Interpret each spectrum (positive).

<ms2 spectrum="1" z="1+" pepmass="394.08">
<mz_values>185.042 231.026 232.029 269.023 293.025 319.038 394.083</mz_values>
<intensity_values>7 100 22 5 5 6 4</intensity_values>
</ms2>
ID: No confident match or formula. Retention time: 89 s.

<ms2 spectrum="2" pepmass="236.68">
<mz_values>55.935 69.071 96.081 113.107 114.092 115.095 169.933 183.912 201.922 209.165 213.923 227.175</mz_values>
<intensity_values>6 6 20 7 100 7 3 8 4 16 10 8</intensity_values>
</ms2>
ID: Not annotated. Retention time: 101 s.

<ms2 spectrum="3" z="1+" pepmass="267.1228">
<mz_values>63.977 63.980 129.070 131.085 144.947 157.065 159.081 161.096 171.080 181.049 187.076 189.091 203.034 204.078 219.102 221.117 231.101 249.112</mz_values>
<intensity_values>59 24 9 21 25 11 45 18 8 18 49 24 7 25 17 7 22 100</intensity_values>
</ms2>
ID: By mass alone: 131.085 C10H11+, 129.070 C10H9+. Retention time: 122 s.

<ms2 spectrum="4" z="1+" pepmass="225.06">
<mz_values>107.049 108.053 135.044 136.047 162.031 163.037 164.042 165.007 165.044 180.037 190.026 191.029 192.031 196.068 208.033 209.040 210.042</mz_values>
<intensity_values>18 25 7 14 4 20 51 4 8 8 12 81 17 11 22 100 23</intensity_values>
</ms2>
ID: By mass alone: 107.049 C7H7O+. Retention time: 126 s.

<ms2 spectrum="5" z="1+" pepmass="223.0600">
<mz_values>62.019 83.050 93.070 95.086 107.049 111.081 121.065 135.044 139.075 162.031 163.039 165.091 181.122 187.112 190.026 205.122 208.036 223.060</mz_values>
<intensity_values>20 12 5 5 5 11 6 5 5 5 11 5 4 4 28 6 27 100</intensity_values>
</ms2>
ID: By mass alone: 121.065 C8H9O+, 107.049 C7H7O+, 93.070 C7H9+, 83.050 C5H7O+. Retention time: 131 s.

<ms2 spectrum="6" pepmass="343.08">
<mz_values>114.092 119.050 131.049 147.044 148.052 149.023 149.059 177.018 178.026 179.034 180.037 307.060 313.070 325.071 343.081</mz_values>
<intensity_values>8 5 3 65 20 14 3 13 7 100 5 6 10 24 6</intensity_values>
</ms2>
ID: By mass alone: 114.092 C6H12NO+. Retention time: 150 s.

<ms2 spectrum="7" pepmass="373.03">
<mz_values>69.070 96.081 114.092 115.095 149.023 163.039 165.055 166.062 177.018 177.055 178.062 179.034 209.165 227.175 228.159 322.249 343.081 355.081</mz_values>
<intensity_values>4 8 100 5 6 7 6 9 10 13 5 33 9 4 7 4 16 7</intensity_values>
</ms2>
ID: Likely calcium adduct ion: CaC16H15NO5S+. Estimated probability 0.58. Retention time: 153 s.

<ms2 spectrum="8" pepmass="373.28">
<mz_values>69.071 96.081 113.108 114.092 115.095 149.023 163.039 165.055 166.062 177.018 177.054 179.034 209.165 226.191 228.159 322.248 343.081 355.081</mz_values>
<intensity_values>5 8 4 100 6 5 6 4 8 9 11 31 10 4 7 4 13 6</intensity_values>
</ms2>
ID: By mass alone: 114.092 C6H12NO+, 96.081 C6H10N+. Retention time: 153 s.

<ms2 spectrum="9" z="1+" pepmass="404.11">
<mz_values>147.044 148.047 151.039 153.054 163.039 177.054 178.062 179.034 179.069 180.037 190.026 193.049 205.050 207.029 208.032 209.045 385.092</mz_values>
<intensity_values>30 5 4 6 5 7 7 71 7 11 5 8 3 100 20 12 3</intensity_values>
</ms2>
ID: Likely calcium adduct ion: CaC11H27N3O8Cl+. Estimated probability 0.57. Retention time: 156 s.

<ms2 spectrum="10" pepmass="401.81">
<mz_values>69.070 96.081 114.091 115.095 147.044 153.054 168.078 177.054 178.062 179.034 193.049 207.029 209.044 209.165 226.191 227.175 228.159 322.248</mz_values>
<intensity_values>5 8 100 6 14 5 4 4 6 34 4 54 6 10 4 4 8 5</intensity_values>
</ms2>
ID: By mass alone: 114.091 C6H12NO+, 96.081 C6H10N+. Retention time: 157 s.

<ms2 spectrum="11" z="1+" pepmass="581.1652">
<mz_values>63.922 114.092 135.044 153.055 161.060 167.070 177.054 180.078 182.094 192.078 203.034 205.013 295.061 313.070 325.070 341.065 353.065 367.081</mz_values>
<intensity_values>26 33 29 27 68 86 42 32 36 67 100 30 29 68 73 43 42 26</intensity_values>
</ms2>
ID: By mass alone: 153.055 C8H9O3+, 114.092 C6H12NO+. Retention time: 159 s.

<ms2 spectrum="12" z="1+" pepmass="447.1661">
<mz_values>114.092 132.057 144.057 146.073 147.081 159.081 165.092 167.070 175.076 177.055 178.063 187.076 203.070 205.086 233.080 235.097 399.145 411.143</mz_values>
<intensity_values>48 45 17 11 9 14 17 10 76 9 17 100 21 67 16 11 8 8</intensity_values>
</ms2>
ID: By mass alone: 165.092 C10H13O2+, 114.092 C6H12NO+. Retention time: 163 s.

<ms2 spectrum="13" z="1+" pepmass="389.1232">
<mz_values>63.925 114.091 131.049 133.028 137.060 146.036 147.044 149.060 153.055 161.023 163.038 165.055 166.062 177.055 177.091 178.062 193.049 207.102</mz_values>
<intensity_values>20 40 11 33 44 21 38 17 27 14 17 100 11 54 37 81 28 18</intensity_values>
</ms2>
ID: By mass alone: 153.055 C8H9O3+, 114.091 C6H12NO+. Retention time: 164 s.

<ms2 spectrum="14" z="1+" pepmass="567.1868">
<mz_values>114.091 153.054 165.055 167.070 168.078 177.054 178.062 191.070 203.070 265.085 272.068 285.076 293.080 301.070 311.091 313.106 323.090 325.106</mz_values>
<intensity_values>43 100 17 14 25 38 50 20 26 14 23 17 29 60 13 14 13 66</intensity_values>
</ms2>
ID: By mass alone: 114.091 C6H12NO+. Retention time: 165 s.

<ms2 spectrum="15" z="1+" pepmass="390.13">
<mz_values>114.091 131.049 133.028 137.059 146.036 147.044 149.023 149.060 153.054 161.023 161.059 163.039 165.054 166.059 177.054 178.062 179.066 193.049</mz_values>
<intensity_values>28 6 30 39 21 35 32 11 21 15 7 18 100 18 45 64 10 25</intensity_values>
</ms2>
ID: By mass alone: 114.091 C6H12NO+. Retention time: 165 s.

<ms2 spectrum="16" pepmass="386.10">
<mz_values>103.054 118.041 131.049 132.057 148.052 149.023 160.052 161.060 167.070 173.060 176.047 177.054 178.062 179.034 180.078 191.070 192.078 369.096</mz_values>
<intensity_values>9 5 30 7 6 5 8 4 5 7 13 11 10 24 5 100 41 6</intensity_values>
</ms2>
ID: Likely calcium adduct ion: CaC14H22N2O8+. Estimated probability 0.58. Retention time: 169 s.

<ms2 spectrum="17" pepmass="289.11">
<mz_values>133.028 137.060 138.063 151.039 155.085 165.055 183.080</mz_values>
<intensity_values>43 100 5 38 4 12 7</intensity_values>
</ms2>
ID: Not annotated. Retention time: 171 s.

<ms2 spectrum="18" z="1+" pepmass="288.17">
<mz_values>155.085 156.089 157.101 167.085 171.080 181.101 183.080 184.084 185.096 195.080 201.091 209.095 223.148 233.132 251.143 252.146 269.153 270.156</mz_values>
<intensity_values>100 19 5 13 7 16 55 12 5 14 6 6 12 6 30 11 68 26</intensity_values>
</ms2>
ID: By mass alone: 155.085 C12H11+. Retention time: 175 s.

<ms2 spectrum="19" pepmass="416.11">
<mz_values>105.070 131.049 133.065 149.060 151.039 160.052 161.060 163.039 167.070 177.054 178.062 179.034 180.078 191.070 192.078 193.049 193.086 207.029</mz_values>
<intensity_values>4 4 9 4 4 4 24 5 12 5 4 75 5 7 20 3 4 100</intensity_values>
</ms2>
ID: No annotation. Retention time: 177 s.

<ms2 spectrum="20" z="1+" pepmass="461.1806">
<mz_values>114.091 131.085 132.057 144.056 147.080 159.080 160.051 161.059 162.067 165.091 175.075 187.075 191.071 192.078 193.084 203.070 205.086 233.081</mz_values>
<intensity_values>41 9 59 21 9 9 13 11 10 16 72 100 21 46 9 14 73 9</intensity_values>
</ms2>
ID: By mass alone: 131.085 C10H11+, 114.091 C6H12NO+. Retention time: 178 s.

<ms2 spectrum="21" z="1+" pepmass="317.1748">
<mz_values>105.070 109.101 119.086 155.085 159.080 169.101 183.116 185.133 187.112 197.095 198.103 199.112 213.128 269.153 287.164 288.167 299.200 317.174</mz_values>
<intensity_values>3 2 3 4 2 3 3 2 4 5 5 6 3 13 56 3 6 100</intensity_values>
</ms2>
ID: By mass alone: 155.085 C12H11+, 119.086 C9H11+, 105.070 C8H9+. Retention time: 180 s.

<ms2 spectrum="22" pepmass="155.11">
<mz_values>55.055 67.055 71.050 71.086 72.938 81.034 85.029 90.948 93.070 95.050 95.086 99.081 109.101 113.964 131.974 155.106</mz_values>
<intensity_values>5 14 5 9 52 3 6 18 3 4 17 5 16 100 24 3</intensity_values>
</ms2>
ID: No annotation. Retention time: 180 s.

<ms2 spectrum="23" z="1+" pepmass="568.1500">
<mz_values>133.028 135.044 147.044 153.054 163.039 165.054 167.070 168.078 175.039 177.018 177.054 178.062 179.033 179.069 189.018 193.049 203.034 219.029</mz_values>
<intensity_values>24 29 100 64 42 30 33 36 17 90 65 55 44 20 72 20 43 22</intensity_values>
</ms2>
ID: Not annotated. Retention time: 181 s.

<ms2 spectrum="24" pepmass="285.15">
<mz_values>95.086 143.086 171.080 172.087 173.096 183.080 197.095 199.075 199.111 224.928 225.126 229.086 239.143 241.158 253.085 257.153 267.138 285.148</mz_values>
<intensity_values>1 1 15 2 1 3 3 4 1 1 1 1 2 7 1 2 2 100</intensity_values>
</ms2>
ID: By mass alone: 143.086 C11H11+, 95.086 C7H11+. Retention time: 182 s.

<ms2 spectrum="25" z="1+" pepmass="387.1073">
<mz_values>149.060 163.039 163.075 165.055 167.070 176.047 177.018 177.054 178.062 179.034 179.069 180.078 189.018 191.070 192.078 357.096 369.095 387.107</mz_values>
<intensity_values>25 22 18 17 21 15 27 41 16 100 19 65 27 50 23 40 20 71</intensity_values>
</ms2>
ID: Unknown. Retention time: 183 s.

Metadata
Source: Euphorbiaceae
Acquired on: Q-Exactive Plus
Preparation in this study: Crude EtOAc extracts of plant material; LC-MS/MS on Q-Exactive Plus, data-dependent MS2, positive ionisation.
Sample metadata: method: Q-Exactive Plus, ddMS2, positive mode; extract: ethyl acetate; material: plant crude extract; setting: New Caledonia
Title: New Caledonian Euphorbiaceae part2
Repository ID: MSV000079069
